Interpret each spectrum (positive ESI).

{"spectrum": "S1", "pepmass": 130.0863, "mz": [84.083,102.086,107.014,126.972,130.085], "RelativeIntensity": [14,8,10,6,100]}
The ion is C6H12NO2+. tR 8.9 min.

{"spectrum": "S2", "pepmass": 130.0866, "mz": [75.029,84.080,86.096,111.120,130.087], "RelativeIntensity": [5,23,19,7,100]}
C6H12NO2+; most likely C6H11NO2 as [M+H]+. No structure assigned. tR 8.9 min.
Fragment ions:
- 84.080 C5H10N+ (loss of CH2O2)
- 86.096 C5H12N+ (loss of CO2)
- 130.087 C6H12NO2+ precursor

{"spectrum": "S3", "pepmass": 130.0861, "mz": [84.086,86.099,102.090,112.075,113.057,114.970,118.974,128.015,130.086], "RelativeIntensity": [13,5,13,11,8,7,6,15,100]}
The ion is C6H12NO2+. tR 8.9 min.

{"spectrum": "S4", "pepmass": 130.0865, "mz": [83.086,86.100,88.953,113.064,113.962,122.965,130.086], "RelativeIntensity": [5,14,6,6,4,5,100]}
Ion formula probably C6H12NO2+. tR 9.0 min.

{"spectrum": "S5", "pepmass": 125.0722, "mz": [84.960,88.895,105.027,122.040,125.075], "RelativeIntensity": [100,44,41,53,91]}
Ion formula probably C6H9N2O+. A better scan would help confirm this. tR 9.0 min.

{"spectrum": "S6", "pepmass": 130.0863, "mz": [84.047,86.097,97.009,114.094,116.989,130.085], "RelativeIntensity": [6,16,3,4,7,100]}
C6H12NO2+; most likely C6H11NO2 as [M+H]+. No structure assigned. tR 9.0 min.

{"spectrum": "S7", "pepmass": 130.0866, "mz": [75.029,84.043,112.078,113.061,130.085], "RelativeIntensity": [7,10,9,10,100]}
C6H12NO2+; most likely C6H11NO2 as [M+H]+. No structure assigned. tR 9.0 min.
Fragment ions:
- 84.043 C4H6NO+ (loss of C2H6O)
- 113.061 C6H9O2+ (loss of NH3)
- 130.085 C6H12NO2+ precursor
Possible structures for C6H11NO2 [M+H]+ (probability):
- 4-(1-aminoethyl)oxolan-2-one, CC(N)C1COC(=O)C1, p=0.09
- 4-amino-4-ethoxybut-3-en-2-one, CCOC(N)=CC(C)=O, p=0.08
- 3,4,5,6a-tetrahydro-2H-furo[2,3-b]furan-3a-amine, NC12CCOC1OCC2, p=0.04
- 4-(aminomethyl)-3-methyloxolan-2-one, CC1C(=O)OCC1CN, p=0.04
- not listed, p=0.75

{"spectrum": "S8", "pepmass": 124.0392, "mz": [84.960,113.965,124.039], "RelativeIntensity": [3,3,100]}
The ion is C6H6NO2+. A better scan would help confirm this. tR 9.1 min.

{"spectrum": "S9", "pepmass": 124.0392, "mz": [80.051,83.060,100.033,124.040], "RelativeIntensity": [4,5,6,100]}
The ion is C6H6NO2+. A better scan would help confirm this. tR 9.1 min.

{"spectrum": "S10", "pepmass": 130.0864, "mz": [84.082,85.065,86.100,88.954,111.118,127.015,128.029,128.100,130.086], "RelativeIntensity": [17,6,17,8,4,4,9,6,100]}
The ion is C6H12NO2+. tR 9.1 min.

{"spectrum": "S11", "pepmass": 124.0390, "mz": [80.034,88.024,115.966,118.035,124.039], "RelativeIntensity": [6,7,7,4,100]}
Ion formula probably C6H6NO2+. A better scan would help confirm this. tR 9.1 min.

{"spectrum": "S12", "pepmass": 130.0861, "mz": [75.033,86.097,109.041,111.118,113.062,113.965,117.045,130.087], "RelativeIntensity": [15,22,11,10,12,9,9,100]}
The ion is C6H12NO2+. tR 9.1 min.

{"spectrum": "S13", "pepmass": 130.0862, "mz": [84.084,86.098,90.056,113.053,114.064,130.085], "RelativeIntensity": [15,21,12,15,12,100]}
C6H12NO2+; most likely C6H11NO2 as [M+H]+. No structure assigned. tR 9.2 min.

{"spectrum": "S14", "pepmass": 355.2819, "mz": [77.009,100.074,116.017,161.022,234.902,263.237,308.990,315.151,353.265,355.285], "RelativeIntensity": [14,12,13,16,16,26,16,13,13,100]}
The ion is C21H39O4+. A better scan would help confirm this. tR 9.2 min.

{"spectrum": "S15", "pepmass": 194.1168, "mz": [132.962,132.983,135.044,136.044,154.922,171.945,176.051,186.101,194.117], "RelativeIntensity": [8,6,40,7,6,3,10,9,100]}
Ion formula probably C11H16NO2+. tR 9.2 min.

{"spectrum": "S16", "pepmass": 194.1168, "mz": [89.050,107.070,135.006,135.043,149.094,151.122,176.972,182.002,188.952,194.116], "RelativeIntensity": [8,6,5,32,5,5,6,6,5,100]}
Ion formula probably C11H16NO2+. A better scan would help confirm this. tR 9.2 min.

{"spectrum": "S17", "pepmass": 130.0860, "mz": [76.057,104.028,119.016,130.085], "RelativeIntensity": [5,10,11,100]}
Ion formula probably C6H12NO2+. tR 9.2 min.

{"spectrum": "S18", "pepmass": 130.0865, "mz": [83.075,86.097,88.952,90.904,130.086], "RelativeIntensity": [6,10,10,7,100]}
C6H12NO2+; most likely C6H11NO2 as [M+H]+. No structure assigned. tR 9.3 min.

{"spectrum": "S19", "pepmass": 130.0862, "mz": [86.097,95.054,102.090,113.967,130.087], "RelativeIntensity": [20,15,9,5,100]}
C6H12NO2+; most likely C6H11NO2 as [M+H]+. No structure assigned. tR 9.3 min.
Fragment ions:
- 86.097 C5H12N+ (loss of CO2)
- 102.090 C5H12NO+ (loss of CO)
- 130.087 C6H12NO2+ precursor

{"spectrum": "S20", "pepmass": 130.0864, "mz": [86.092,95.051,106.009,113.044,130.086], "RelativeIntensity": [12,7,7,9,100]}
Ion formula probably C6H12NO2+. tR 9.4 min.

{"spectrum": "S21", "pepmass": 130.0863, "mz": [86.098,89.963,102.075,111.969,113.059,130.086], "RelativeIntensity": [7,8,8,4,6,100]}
C6H12NO2+; most likely C6H11NO2 as [M+H]+. No structure assigned. tR 9.4 min.

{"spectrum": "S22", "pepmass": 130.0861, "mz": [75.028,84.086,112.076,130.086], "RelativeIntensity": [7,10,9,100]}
C6H12NO2+; most likely C6H11NO2 as [M+H]+. No structure assigned. tR 9.4 min.

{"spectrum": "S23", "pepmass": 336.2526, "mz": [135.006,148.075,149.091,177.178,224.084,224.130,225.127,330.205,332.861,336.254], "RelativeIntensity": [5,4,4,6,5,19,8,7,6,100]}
Ion formula probably C20H34NO3+. tR 9.6 min.

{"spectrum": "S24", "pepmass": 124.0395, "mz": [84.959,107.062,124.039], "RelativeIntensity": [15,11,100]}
Ion formula probably C6H6NO2+. A better scan would help confirm this. tR 9.6 min.

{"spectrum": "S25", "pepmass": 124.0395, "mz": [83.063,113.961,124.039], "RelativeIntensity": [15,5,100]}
Ion formula probably C6H6NO2+. tR 9.6 min.

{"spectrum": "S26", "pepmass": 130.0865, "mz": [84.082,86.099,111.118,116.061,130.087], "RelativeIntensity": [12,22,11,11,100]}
C6H12NO2+; most likely C6H11NO2 as [M+H]+. No structure assigned. tR 9.6 min.

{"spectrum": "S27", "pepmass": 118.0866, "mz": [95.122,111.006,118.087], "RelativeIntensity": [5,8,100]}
Ion formula probably C5H12NO2+. A better scan would help confirm this. tR 9.7 min.

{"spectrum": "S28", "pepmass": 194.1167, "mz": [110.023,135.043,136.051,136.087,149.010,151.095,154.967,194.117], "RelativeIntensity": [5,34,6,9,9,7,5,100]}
C11H16NO2+; most likely C11H15NO2 as [M+H]+. No structure assigned. A better scan would help confirm this. tR 9.7 min.
Fragment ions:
- 110.023 C5H4NO2+ (loss of C6H12)
- 135.043 C8H7O2+ (loss of C3H9N)
- 194.117 C11H16NO2+ precursor
Possible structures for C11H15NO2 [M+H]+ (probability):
- CNC(C)Cc1cccc(C(=O)O)c1 (in silico), p=0.08
- 1,3-Benzodioxolylbutanamine, CCC(N)Cc1ccc2c(c1)OCO2, p=0.03
- not listed, p=0.89

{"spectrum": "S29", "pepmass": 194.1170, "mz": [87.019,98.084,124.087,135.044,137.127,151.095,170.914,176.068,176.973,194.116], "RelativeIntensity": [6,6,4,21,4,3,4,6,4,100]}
The ion is C11H16NO2+. A better scan would help confirm this. tR 9.8 min.

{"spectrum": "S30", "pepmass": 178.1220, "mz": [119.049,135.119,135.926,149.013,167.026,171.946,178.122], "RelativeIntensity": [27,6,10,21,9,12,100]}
Ion formula probably C11H16NO+. A better scan would help confirm this. tR 9.8 min.

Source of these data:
Mass spectrometer: maXis
Sample metadata: run type: blank
Dataset: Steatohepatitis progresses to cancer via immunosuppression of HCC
Tags: HCC, NAFLD, NASH
Repository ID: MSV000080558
